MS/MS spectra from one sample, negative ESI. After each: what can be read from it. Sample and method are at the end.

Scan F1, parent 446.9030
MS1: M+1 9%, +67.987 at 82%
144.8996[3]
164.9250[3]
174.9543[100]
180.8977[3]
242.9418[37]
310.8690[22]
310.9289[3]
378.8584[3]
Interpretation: Likely inorganic or metal-containing ion. Estimated probability 0.80. It comes off at 276 s. CE 25.

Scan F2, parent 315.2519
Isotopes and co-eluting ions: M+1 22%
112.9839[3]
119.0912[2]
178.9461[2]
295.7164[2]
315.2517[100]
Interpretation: Best ion formula, uncertain: C18H35O4-. It comes off at 277 s. CE 25.

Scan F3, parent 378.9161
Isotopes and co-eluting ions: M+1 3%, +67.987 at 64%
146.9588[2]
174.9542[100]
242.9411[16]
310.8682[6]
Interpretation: Likely inorganic or metal-containing ion. Estimated probability 0.80. It comes off at 277 s. CE 25.

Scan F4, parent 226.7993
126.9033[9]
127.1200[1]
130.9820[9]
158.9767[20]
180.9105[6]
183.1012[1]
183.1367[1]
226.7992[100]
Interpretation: Likely inorganic or metal-containing ion. Estimated probability 0.80. It comes off at 277 s. CE 25.

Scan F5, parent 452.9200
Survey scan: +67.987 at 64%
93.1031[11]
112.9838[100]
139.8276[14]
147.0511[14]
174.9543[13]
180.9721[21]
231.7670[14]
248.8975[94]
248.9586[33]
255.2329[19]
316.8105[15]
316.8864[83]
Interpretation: Likely inorganic or metal-containing ion. Estimated probability 0.80. It comes off at 278 s. CE 25.

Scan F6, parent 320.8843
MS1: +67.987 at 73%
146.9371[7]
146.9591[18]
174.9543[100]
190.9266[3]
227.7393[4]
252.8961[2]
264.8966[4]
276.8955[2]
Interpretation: Likely inorganic or metal-containing ion. Estimated probability 0.80. It comes off at 278 s. CE 25.

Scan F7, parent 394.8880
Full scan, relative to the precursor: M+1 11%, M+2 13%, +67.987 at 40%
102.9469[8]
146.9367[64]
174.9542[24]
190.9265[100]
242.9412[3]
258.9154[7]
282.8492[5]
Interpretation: Likely inorganic or metal-containing ion. Estimated probability 0.80. It comes off at 280 s. CE 25.

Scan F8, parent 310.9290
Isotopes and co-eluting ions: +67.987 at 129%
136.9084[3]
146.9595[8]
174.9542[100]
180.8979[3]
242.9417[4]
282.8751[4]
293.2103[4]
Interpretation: Likely inorganic or metal-containing ion. Estimated probability 0.80. It comes off at 278 s. CE 25.

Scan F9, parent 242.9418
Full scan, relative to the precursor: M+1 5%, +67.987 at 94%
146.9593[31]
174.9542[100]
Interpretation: Likely inorganic or metal-containing ion. A better scan would help confirm this. Estimated probability 0.78. It comes off at 276 s. CE 25.

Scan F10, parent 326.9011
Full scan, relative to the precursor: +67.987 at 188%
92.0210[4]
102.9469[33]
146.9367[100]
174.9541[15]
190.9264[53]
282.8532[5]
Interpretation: Likely inorganic or metal-containing ion. Estimated probability 0.80. It comes off at 279 s. CE 25.

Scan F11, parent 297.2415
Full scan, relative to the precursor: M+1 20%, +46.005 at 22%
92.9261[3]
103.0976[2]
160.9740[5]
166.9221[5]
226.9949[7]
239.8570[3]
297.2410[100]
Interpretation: Best ion formula, uncertain: C18H33O3-. A better scan would help confirm this. It comes off at 276 s. CE 25.

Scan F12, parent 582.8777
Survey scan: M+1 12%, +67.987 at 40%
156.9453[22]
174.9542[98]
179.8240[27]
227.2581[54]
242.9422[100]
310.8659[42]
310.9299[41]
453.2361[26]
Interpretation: Likely inorganic or metal-containing ion. Estimated probability 0.80. It comes off at 276 s. CE 25.

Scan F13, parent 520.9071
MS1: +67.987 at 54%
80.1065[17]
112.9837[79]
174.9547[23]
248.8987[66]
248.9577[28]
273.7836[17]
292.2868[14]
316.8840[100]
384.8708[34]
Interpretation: Likely inorganic or metal-containing ion. Estimated probability 0.80. It comes off at 276 s. CE 25.

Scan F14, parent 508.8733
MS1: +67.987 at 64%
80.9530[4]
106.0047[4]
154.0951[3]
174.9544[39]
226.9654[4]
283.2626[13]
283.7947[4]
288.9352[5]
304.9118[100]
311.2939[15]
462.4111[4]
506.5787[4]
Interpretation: Likely inorganic or metal-containing ion. Estimated probability 0.80. It comes off at 279 s. CE 25.

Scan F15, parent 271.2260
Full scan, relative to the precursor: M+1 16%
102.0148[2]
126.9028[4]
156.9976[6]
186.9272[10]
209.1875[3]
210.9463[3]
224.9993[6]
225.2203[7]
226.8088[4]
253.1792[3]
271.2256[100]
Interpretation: Best ion formula, uncertain: C16H31O3-. It comes off at 279 s. CE 25.

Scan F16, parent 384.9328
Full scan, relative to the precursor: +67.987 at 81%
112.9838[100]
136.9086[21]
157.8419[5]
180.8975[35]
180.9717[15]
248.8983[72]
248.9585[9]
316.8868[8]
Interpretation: Likely inorganic or metal-containing ion. Estimated probability 0.80. It comes off at 279 s. CE 25.

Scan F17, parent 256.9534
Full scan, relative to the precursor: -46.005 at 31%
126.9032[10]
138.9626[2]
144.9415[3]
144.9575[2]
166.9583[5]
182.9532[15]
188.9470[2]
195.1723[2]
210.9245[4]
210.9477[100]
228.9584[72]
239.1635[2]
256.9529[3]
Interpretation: Likely inorganic or metal-containing ion. Estimated probability 0.80. It comes off at 277 s. CE 25.

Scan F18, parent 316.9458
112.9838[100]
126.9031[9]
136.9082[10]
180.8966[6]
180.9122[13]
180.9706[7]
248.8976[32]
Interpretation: Likely inorganic or metal-containing ion. Estimated probability 0.80. The spectrum may be mixed. It comes off at 277 s. CE 25.

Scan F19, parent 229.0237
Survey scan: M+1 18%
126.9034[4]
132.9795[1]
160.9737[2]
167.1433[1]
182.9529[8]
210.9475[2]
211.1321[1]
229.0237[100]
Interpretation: Likely inorganic or metal-containing ion. Estimated probability 0.80. It comes off at 276 s. CE 25.

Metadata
Organism: Mus musculus
Mass spectrometer: Thermo Q Exactive Plus Orbitrap
Preparation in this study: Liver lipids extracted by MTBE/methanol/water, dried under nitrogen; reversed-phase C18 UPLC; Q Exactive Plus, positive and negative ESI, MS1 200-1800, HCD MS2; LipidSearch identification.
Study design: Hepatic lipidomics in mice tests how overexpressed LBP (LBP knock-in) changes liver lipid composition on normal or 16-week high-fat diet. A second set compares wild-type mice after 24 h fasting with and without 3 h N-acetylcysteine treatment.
Sample: time: 16 weeks; genotype: LBP overexpression knock-in (LBP KI/KI); treatment: high-fat diet; method: negative mode, reversed phase C18; material: liver
Data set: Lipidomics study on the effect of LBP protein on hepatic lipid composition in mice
